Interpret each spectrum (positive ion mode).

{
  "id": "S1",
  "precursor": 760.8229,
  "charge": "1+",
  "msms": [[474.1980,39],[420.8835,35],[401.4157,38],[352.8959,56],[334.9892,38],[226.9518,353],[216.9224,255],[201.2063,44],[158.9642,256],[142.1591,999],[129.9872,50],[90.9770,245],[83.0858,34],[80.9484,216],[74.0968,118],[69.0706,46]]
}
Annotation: Low-mass fragments fit 142.1591 C9H20N+, 74.0968 C4H12N+. Eluted at 12.8 min.

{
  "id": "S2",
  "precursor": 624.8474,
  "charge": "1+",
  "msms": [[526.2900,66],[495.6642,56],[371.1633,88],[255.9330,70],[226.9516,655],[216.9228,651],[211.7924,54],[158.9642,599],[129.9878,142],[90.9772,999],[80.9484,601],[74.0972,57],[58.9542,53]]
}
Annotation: Reads as inorganic or metal-containing ion. (p = 0.80). Eluted at 12.8 min.

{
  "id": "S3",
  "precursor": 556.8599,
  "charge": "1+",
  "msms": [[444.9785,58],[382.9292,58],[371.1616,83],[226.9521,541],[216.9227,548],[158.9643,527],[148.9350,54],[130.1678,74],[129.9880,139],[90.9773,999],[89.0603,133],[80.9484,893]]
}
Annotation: Reads as inorganic or metal-containing ion. (p = 0.80). Eluted at 12.8 min.

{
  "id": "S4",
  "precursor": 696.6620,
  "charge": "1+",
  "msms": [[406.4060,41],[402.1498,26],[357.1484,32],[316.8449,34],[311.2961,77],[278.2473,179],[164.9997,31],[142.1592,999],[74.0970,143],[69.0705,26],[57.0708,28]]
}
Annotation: Low-mass fragments fit 142.1592 C9H20N+, 74.0970 C4H12N+. Eluted at 12.8 min.

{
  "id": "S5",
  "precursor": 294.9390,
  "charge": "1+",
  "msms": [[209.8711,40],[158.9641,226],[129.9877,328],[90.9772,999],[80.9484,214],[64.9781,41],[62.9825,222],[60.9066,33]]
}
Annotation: Reads as inorganic or metal-containing ion. (p = 0.80). Eluted at 12.9 min.

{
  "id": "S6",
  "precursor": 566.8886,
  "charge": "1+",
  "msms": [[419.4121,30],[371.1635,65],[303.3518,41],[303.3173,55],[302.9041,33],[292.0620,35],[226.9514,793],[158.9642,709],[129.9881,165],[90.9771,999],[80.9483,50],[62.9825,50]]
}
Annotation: Reads as inorganic or metal-containing ion. (p = 0.80). Eluted at 12.9 min.

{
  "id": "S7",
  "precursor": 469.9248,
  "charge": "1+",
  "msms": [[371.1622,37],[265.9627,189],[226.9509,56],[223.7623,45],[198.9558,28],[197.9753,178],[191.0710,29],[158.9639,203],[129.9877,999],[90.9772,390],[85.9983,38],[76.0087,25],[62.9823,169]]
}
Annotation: Reads as inorganic or metal-containing ion. (p = 0.80). Eluted at 12.9 min.

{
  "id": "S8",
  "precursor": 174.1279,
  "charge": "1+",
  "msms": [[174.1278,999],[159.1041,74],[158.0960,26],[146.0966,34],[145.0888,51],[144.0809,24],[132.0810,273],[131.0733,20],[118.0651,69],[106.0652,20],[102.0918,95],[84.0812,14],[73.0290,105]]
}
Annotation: Likely 2,2,4-Trimethyl-1,2-dihydroquinoline, CC1=CC(C)(C)Nc2ccccc21 (C12H15N, [M+H]+). (p = 0.76). Eluted at 12.9 min.
Fragment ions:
  84.0812 C5H10N+
  106.0652 C7H8N+
  118.0651 C8H8N+
  132.0810 C9H10N+
  144.0809 C10H10N+
  145.0888 C10H11N+•
  146.0966 C10H12N+
  158.0960 C11H12N+
  159.1041 C11H13N+•
  174.1278 precursor
Ranked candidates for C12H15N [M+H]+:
  76% 2,2,4-Trimethyl-1,2-dihydroquinoline, CC1=CC(C)(C)Nc2ccccc21
  24% something else

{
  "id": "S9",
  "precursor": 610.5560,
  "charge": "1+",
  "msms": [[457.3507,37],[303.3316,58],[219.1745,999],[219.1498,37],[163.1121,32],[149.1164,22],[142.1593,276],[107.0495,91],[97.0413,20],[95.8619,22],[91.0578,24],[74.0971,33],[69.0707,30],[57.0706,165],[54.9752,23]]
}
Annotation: Candidate ion formulas, none certain: C41H72NO2+ (score 0.90, explains 53%). If C41H72NO2+: peaks explained: 219.1745 C15H23O+, 142.1593 C9H20N+, 107.0495 C7H7O+, 57.0706 C4H9+. Eluted at 13.0 min.

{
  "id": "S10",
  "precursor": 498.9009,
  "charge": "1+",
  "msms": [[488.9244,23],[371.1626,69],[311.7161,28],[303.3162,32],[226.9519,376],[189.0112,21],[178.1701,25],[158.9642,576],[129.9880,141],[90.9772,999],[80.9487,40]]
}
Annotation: Probably not a sample metabolite as such: salt cluster ion, C7H3O10F6Na6+. (p = 0.96). Eluted at 13.0 min.

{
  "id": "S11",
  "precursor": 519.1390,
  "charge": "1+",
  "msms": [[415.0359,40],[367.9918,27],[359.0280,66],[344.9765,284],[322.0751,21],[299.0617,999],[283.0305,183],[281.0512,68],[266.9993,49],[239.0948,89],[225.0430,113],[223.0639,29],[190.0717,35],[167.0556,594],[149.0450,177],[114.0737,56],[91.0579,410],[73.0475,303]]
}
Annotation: Reads as siloxane background ion. (p = 0.95). Eluted at 13.0 min.

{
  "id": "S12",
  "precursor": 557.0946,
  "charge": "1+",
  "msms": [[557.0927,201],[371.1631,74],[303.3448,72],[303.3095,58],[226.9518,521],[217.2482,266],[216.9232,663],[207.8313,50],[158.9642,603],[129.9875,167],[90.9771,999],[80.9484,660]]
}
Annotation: Reads as inorganic or metal-containing ion. (p = 0.80). Eluted at 13.0 min.

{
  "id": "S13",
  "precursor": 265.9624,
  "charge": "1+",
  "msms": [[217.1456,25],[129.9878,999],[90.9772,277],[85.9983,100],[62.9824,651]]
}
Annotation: Reads as inorganic or metal-containing ion. (p = 0.80). Eluted at 13.0 min.

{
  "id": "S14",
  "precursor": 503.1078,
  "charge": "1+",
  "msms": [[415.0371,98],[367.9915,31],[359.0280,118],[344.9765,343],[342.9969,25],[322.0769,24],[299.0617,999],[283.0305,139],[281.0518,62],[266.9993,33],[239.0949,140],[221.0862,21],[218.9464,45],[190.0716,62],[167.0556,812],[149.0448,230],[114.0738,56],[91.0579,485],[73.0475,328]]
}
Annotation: Reads as siloxane background ion. (p = 0.95). Eluted at 13.0 min.

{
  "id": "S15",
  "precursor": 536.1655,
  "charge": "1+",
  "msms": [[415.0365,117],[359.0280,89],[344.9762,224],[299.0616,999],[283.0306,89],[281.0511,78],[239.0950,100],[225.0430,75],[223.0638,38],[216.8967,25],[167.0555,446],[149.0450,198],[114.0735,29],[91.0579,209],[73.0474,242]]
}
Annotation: Reads as siloxane background ion. (p = 0.95). Eluted at 13.1 min.

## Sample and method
Source given for the study: environmental samples
MS platform: Q Exactive HF
Preparation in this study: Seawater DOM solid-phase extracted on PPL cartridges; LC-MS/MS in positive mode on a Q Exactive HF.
Setting: incubation experiment E2
Method: LC-MS/MS positive mode, Q Exactive HF
Extract: PPL solid-phase extraction
Material: seawater dissolved organic matter
Project: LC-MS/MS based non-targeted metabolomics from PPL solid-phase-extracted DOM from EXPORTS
